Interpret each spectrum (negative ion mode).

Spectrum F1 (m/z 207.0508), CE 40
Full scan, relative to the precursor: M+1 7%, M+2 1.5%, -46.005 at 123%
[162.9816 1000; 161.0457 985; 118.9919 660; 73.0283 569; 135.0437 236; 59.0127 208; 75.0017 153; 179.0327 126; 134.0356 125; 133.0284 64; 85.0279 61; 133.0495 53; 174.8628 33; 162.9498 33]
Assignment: Ion formula probably C7H11O7-. Elutes at 7.7 min.

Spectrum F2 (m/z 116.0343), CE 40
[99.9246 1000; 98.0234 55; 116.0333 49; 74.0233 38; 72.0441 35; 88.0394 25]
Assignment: Ion C4H6NO3-, likely [M-H]- of C4H7NO3; structure open. The spectrum may be mixed. Elutes at 7.7 min.

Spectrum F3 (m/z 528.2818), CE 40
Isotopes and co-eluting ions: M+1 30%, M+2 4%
[528.2789 1000 (C27H38N5O6- precursor); 227.1388 499 (C11H19N2O3-); 130.0870 149 (C6H12NO2-); 183.1488 140 (C10H19N2O-); 113.0715 135 (C5H9N2O-); 300.1307 57; 200.1094 55; 279.8490 51]
Assignment: Tentatively CCC(C)C(NC(=O)C1CCCN1C(=O)C(Cc1ccccc1)NC(=O)C1CCCN1C(=O)CN)C(=O)O or a related isomer (C27H39N5O6, [M-H]-). Class: Polypeptides. Estimated probability 0.52. Elutes at 7.7 min.
Chance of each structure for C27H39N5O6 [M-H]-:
CC(C)CC(NC(=O)C1CCCN1C(=O)C(Cc1ccccc1)NC(=O)C1CCCN1C(=O)CN)C(=O)O 0.16
CCC(C)C(NC(=O)C1CCCN1C(=O)C(Cc1ccccc1)NC(=O)C1CCCN1C(=O)CN)C(=O)O 0.08
other 0.76

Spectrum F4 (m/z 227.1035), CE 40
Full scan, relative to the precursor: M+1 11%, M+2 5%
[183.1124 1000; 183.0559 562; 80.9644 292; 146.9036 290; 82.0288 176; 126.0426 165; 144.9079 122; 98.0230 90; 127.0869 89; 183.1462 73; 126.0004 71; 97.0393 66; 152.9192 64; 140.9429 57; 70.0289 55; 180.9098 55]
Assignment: Mass differences fit CO2 to 183.1124. By mass alone: 70.0289 C3H4NO-. Elutes at 7.7 min.

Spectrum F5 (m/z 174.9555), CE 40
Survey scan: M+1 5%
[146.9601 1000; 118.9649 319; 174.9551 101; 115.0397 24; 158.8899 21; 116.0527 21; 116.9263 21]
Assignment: Likely inorganic or metal-containing ion. A better scan would help confirm this. Estimated probability 0.78. Elutes at 7.7 min.

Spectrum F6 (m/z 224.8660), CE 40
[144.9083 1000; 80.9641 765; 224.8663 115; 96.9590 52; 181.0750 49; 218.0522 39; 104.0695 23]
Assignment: Likely inorganic or metal-containing ion. Estimated probability 0.80. Elutes at 7.7 min.

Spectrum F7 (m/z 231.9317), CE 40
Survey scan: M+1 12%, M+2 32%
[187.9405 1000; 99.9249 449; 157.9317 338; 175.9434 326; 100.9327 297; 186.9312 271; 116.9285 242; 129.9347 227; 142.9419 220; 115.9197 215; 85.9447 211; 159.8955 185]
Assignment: Likely inorganic or metal-containing ion. Estimated probability 0.80. Elutes at 7.7 min.

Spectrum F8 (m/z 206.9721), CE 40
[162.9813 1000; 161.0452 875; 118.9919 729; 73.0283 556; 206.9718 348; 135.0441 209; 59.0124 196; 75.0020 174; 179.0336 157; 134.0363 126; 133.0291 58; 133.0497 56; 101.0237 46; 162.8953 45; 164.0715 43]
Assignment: Mass differences fit CO2 to 162.9813. By mass alone: 59.0124 C2H3O2-. The spectrum may be mixed. Elutes at 7.7 min.

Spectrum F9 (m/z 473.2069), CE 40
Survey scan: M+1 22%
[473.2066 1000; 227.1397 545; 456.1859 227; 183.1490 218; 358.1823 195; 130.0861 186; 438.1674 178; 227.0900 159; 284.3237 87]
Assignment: Probably not a sample metabolite as such: magnesium adduct ion, MgC18H33N4O9-. Estimated probability 0.51. Elutes at 7.7 min.

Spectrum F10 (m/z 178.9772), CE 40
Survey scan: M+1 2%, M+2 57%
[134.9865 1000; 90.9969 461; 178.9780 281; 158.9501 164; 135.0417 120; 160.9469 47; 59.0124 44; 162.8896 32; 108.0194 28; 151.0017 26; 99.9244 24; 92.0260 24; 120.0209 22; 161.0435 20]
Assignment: Likely inorganic or metal-containing ion. Estimated probability 0.80. Elutes at 7.7 min.

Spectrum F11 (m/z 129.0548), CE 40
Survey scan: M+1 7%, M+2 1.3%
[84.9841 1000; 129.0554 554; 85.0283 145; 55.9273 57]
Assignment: Ion formula probably C6H9O3-. Elutes at 7.7 min.

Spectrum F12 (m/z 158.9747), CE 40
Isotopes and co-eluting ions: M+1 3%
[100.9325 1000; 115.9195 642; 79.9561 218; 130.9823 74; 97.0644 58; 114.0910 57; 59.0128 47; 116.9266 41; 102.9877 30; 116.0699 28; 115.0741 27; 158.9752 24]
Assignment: Likely inorganic or metal-containing ion. Estimated probability 0.80. Elutes at 7.7 min.

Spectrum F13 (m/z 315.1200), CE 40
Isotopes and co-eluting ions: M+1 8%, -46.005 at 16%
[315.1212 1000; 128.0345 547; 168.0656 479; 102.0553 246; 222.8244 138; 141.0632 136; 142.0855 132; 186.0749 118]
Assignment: Mass differences fit C5H7NO3 to 186.0749. By mass alone: 128.0345 C5H6NO3-, 102.0553 C4H8NO2-. Ranked ion formulas (unconfirmed): C13H19N2O7-, score 0.46. Elutes at 7.7 min.

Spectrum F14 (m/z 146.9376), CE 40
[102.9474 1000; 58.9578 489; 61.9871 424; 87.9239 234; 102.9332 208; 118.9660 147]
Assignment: Likely inorganic or metal-containing ion. Estimated probability 0.80. The spectrum may be mixed. Elutes at 7.7 min.

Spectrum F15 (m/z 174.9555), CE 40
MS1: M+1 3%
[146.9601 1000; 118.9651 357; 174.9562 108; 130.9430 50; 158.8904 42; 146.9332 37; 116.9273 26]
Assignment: Likely inorganic or metal-containing ion. Estimated probability 0.80. Elutes at 7.7 min.

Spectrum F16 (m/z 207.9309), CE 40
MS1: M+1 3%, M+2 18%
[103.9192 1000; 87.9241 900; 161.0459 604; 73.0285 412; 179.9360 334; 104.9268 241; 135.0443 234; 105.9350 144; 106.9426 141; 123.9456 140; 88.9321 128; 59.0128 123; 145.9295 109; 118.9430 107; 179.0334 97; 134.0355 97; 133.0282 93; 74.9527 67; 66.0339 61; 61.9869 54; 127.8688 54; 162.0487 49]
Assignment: Unknown. Elutes at 7.7 min.

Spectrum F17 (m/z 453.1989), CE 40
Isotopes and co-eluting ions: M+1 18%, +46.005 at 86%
[453.1969 1000 (C20H29N4O8- precursor); 128.0334 805 (C5H6NO3-); 213.1237 307 (C10H17N2O3-); 116.0708 176 (C5H10NO2-); 227.1023 170 (C10H15N2O4-); 82.0285 101 (C4H4NO-)]
Assignment: Ion formula probably C20H29N4O8-. This ion alone may not settle the call. Estimated probability 0.88. Elutes at 7.7 min.

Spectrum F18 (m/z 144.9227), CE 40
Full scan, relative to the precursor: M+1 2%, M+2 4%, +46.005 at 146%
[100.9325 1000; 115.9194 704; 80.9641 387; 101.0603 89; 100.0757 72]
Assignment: Likely inorganic or metal-containing ion. Estimated probability 0.80. Elutes at 7.7 min.

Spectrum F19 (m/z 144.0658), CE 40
[144.0645 1000 (C6H10NO3- precursor); 100.0754 409 (C5H10NO- (loss of CO2)); 116.0512 155; 99.9245 137]
Assignment: Ion C6H10NO3-, likely [M-H]- of C6H11NO3; structure open. Estimated probability 0.83. The spectrum may be mixed. Elutes at 7.7 min.
Chance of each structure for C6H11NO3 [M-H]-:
4-acetamidobutanoate, CC(=O)NCCCC(=O)O 0.25
other 0.75

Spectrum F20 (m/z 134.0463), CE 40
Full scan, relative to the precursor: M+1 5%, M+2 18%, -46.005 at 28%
[134.0461 1000 (C5H4N5- precursor); 107.0351 159 (C4H3N4- (loss of HCN)); 116.9195 49; 92.0240 38 (C4H2N3- (loss of CH2N2))]
Assignment: Ion formula C5H4N5-; adduct and structure open. A better scan would help confirm this. Estimated probability 0.94. Elutes at 7.7 min.

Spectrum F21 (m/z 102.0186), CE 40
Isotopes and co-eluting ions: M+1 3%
[102.0184 1000 (C3H4NO3- precursor); 60.0079 453 (CH2NO2- (loss of C2H2O)); 59.0126 224 (C2H3O2- (loss of HNCO)); 99.9240 95; 83.9303 26; 74.0230 21 (C2H4NO2- (loss of CO)); 89.9914 20]
Assignment: Ion formula probably C3H4NO3-. Estimated probability 0.83. Elutes at 7.7 min.

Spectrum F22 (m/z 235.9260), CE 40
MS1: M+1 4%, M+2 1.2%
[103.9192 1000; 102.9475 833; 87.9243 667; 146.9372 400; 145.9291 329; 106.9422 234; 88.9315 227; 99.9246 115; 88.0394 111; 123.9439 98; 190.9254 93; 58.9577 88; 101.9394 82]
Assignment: Likely inorganic or metal-containing ion. Estimated probability 0.80. Elutes at 7.7 min.
